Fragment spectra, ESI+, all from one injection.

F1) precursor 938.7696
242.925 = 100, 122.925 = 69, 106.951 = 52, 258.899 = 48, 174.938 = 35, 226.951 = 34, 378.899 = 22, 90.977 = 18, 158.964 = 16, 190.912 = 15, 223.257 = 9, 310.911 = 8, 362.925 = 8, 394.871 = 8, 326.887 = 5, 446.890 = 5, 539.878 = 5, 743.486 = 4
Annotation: Probably not a sample metabolite as such: salt cluster ion, C13H13O26Na12K2+. (p = 0.73). RT = 1.0 min

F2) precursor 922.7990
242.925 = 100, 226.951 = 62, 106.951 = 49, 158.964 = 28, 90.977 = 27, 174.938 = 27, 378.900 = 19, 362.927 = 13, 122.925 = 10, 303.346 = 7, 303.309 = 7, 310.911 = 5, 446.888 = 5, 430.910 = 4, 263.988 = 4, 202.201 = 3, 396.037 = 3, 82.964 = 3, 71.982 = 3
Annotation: Probably not a sample metabolite as such: salt cluster ion, C13H9O22F6Na11K+. (p = 0.90). RT = 1.0 min

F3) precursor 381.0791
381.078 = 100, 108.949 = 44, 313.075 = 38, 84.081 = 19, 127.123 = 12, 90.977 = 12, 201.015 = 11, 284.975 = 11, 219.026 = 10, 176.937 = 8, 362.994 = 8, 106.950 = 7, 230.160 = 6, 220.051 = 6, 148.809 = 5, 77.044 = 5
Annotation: Losses from the precursor: C6H10O5 to 219.026. Low-mass fragments fit 127.123 C7H15N2+, 84.081 C5H10N+. RT = 1.0 min

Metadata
Sample origin: Synechococcus elongatus
Instrument: Q Exactive HF
Preparation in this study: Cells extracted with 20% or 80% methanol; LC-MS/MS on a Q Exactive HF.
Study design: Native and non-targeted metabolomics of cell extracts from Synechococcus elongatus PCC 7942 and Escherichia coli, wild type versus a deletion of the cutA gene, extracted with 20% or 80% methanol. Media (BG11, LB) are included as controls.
Genotype: cutA deletion
Strain: PCC 7942
Extract: 20% methanol
Project: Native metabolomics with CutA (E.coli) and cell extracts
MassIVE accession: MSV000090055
